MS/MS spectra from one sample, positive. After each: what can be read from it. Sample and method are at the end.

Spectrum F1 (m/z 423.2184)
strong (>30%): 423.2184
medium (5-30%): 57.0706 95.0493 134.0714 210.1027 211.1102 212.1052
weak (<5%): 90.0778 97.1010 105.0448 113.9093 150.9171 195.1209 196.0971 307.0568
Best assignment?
No annotation. RT 558 s.

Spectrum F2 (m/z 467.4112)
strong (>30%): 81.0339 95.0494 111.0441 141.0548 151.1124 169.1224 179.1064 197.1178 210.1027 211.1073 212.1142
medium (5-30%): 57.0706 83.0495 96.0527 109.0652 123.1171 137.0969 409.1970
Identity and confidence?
Unassigned. RT 584 s.

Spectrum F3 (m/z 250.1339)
strong (>30%): 91.0543 [C7H7+] 250.1344 [C16H16N3+ precursor]
medium (5-30%): 109.0651 119.0609 [C7H7N2+]
Annotation?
Ion C16H16N3+, likely [M+H]+ of C16H15N3; structure open. RT 597 s.

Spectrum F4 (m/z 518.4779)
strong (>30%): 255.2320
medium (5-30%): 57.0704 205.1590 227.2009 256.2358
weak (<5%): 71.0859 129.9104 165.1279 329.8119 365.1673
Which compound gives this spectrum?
Candidate ion formulas, none certain: C30H64NO5+, score 0.87. Top candidate: [M+NH4]+ of C30H60O5. If C30H64NO5+: assigned ions: 255.2320 C16H31O2+, 227.2009 C14H27O2+, 205.1590 C14H21O+, 165.1279 C11H17O+, 71.0859 C5H11+, 57.0704 C4H9+. RT 601 s.

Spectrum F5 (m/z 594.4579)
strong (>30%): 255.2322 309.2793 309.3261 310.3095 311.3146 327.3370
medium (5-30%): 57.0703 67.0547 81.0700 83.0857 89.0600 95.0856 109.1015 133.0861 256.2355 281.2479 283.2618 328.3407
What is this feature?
Unassigned. RT 619 s.

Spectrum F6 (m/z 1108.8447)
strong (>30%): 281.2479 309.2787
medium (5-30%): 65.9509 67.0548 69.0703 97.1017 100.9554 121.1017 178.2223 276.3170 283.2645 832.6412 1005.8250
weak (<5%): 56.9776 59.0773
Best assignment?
No annotation. RT 626 s.

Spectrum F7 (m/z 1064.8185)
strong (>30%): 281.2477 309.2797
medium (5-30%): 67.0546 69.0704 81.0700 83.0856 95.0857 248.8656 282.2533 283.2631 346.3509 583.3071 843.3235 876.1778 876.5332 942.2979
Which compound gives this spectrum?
Not annotated. RT 628 s.

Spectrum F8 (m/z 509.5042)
strong (>30%): 254.2479 [C16H32NO+] 282.2790 [C18H36NO+]
medium (5-30%): 226.2166 [C14H28NO+] 253.2637 [C16H33N2+] 255.2510 271.2745 [C16H35N2O+] 281.2952 [C18H37N2+] 283.2831 299.3059 [C18H39N2O+] 310.3106 [C20H40NO+] 509.5020 [C32H65N2O2+ precursor]
Identity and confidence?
Likely N-[2-(tetradecanoylamino)ethyl]hexadecanamide, CCCCCCCCCCCCCCCC(=O)NCCNC(=O)CCCCCCCCCCCCC or a close isomer (C32H64N2O2, [M+H]+). RT 629 s.
Chance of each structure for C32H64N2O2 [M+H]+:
- N-[2-(tetradecanoylamino)ethyl]hexadecanamide, CCCCCCCCCCCCCCCC(=O)NCCNC(=O)CCCCCCCCCCCCC, p=0.78
- none of these, p=0.22

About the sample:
MS platform: Q Exactive
Preparation in this study: Methanol extraction of cultures; C18 reversed-phase UHPLC, Thermo Q Exactive, positive polarity data-dependent LC-MS/MS.
Treatment: iron added
Run type: standard
Project: Cheese culture extracts 20190516
